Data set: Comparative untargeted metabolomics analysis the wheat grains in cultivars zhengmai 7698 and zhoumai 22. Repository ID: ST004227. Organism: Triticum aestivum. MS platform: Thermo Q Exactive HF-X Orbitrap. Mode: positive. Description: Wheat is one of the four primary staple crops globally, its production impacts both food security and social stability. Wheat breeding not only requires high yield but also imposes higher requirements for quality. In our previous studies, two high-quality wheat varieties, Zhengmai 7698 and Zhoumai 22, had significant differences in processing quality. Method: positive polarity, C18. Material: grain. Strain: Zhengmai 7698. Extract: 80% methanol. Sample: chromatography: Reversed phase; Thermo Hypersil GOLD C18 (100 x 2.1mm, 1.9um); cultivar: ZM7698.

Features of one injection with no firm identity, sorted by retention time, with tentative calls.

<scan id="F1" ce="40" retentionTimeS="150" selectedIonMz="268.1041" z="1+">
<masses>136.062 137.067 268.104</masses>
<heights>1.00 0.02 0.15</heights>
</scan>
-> Likely Adenosine, Nc1ncnc2c1ncn2C1OC(CO)C(O)C1O (C10H13N5O4, [M+H]+).
Candidates for C10H13N5O4 [M+H]+, with the chance of each: Adenosine, Nc1ncnc2c1ncn2C1OC(CO)C(O)C1O: 0.75; other: 0.25
Annotated peaks: 136.062 = C5H6N5+ protonated adenine; 268.104 = precursor

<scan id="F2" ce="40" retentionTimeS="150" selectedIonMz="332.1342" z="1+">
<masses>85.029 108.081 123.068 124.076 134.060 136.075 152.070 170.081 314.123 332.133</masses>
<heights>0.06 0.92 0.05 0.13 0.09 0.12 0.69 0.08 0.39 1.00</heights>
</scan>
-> [M+H]+ of C14H21NO8; a weak lead is Pyridoxine + O-Hex, Cc1ncc(COC2OC(CO)C(O)C(O)C2O)c(CO)c1O or something close to it.
Candidates for C14H21NO8 [M+H]+, with the chance of each: Pyridoxine + O-Hex, Cc1ncc(COC2OC(CO)C(O)C(O)C2O)c(CO)c1O: 0.24; Cc1ncc(COCC2OC(O)C(O)C(O)C2O)c(CO)c1O: 0.06; Cc1ncc(COC2(CO)OC(CO)C(O)C2O)c(CO)c1O: 0.04; other: 0.66
Annotated peaks: 85.029 = C4H5O2+; 108.081 = C7H10N+; 124.076 = C7H10NO+; 134.060 = C8H8NO+; 136.075 = C8H10NO+; 152.070 = C8H10NO2+; 170.081 = C8H12NO3+; 314.123 = C14H20NO7+; 332.133 = precursor

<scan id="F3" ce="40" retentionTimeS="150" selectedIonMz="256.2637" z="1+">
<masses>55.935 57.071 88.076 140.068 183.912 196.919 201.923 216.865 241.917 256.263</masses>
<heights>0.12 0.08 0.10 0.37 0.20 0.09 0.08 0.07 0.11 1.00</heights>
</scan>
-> C16H34NO+; most likely C16H33NO as [M+H]+. No structure assigned.

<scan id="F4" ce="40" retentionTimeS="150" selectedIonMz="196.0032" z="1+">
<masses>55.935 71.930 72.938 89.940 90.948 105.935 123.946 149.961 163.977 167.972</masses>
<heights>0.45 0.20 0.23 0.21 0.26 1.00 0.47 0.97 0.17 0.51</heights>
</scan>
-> Reads as inorganic or metal-containing ion.

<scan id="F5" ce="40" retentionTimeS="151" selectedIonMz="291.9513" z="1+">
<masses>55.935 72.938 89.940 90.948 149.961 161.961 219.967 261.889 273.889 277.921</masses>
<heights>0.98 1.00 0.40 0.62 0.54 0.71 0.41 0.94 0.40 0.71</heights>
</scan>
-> Reads as inorganic or metal-containing ion.

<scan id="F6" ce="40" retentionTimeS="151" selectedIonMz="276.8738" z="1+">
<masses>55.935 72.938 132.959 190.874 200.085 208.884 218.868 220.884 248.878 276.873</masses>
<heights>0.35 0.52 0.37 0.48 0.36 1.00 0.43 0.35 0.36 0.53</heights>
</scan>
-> Reads as inorganic or metal-containing ion. The spectrum may be mixed.

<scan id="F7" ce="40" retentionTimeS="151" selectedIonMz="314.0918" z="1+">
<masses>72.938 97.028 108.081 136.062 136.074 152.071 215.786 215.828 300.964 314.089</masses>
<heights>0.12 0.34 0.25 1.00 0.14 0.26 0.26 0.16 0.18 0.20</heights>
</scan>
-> [M+H]+ of C11H15N5O4S; a weak lead is 5'-Deoxy-5'-(methylsulfinyl)adenosine, C[S+]([O-])CC1OC(n2cnc3c(N)ncnc32)C(O)C1O or something close to it. The spectrum may be mixed.
Candidates for C11H15N5O4S [M+H]+, with the chance of each: 5'-Deoxy-5'-(methylsulfinyl)adenosine, C[S+]([O-])CC1OC(n2cnc3c(N)ncnc32)C(O)C1O: 0.27; other: 0.73
Annotated peaks: 97.028 = C5H5O2+; 108.081 = C7H10N+; 136.062 = C5H6N5+; 152.071 = C8H10NO2+; 314.089 = precursor

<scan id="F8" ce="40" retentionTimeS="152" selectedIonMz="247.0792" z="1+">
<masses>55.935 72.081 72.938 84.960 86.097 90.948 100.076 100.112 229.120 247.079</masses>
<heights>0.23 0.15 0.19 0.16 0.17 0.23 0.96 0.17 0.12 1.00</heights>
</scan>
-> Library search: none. No confident formula. Low-mass fragments fit 100.076 C5H10NO+, 72.081 C4H10N+. The spectrum may be mixed.
